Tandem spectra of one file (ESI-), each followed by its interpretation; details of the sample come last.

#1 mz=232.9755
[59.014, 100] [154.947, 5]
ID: Small ions: 59.014 C2H3O2-. Ranked ion formulas (unconfirmed): C7H5O7S-, score 0.27. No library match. Eluted at 822 s. Collision energy 35.

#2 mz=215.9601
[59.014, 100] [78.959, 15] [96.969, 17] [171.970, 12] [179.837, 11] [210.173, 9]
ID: Precursor loses CO2 to 171.970. No formula scored well. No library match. Eluted at 822 s. Collision energy 35.

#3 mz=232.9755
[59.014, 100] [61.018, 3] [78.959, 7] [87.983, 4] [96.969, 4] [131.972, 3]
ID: Small ions: 59.014 C2H3O2-. Ranked ion formulas (unconfirmed): C7H5O7S-, score 0.30. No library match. Eluted at 822 s. Collision energy 35.

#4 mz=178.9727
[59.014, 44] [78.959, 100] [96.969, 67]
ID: Likely salt cluster ion: C2H5O6PNa-. Confidence 0.96. Eluted at 823 s. Collision energy 35.

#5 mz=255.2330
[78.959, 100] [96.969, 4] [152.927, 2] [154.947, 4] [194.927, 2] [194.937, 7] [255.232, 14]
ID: Ion formula probably C16H31O2-. Much of the strong signal is not assigned to this ion. The spectrum may be mixed. Eluted at 824 s. Collision energy 35.

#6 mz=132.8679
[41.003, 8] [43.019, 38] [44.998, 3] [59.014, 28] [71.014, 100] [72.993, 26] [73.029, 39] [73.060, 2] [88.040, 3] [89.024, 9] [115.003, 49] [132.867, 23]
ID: No formula scored well. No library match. The spectrum may be mixed. Eluted at 824 s. Collision energy 35.

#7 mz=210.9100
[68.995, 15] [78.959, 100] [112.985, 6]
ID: Reads as inorganic or metal-containing ion. Confidence 0.80. Eluted at 824 s. Collision energy 35.

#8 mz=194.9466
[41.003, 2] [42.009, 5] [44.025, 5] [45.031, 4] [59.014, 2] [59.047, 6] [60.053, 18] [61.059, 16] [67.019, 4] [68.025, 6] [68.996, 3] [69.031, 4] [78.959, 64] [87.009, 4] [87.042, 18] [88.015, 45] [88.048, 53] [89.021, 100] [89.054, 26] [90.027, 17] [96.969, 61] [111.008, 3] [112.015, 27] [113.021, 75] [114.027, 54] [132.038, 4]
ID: Possibly a dimer of the ion at 96.969. Precursor loses H3PO4 to 96.969. No formula scored well. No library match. The spectrum may be mixed. Eluted at 824 s. Collision energy 35.

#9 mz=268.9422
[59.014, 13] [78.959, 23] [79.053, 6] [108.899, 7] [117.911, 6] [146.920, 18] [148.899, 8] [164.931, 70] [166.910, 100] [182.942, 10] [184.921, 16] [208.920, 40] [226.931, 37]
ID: Reads as inorganic or metal-containing ion. Confidence 0.80. Eluted at 825 s. Collision energy 35.

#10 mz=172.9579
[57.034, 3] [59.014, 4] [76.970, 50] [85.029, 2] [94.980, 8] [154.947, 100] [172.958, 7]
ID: Reads as inorganic or metal-containing ion. Confidence 0.80. Eluted at 826 s. Collision energy 35.

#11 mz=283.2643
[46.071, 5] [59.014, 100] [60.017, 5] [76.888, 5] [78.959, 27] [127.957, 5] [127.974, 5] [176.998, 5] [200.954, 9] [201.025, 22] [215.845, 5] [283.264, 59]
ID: Tentatively stearic acid, CCCCCCCCCCCCCCCCCC(=O)O or a related isomer (C18H36O2, [M-H]-). This scan alone may not settle the call. Confidence 0.63. Eluted at 826 s. Collision energy 35.
Possible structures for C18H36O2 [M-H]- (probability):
stearic acid, CCCCCCCCCCCCCCCCCC(=O)O (0.63)
none of these (0.37)
Assigned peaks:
59.014 C2H3O2-
283.264 C18H35O2- precursor

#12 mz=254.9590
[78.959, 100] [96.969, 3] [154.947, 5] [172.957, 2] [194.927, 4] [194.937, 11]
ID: Reads as inorganic or metal-containing ion. Confidence 0.80. The spectrum may be mixed. Eluted at 826 s. Collision energy 35.

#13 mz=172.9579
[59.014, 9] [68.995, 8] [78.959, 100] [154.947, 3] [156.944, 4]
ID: Reads as inorganic or metal-containing ion. Confidence 0.80. Eluted at 827 s. Collision energy 35.

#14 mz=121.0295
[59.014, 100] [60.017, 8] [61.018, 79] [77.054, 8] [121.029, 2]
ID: Ion C7H5O2-, likely [M-H]- of C7H6O2; structure open. Eluted at 827 s. Collision energy 35.

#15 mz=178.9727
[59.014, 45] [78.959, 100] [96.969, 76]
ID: Likely salt cluster ion: C2H5O6PNa-. Confidence 0.96. Eluted at 828 s. Collision energy 35.

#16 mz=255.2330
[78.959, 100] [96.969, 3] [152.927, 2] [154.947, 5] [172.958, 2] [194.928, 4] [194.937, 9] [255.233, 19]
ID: Ion formula probably C16H31O2-. Much of the strong signal is not assigned to this ion. Eluted at 829 s. Collision energy 35.

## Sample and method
Sample origin: Homo sapiens
Acquired on: Thermo Orbitrap Fusion Lumos Tribrid
Study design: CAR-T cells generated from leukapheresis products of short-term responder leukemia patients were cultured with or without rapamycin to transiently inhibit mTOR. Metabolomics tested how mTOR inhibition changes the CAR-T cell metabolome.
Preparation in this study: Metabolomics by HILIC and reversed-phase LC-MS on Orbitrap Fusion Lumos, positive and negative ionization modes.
Material: CAR-T cells
Treatment: untreated control
Method: HILIC negative mode
Health: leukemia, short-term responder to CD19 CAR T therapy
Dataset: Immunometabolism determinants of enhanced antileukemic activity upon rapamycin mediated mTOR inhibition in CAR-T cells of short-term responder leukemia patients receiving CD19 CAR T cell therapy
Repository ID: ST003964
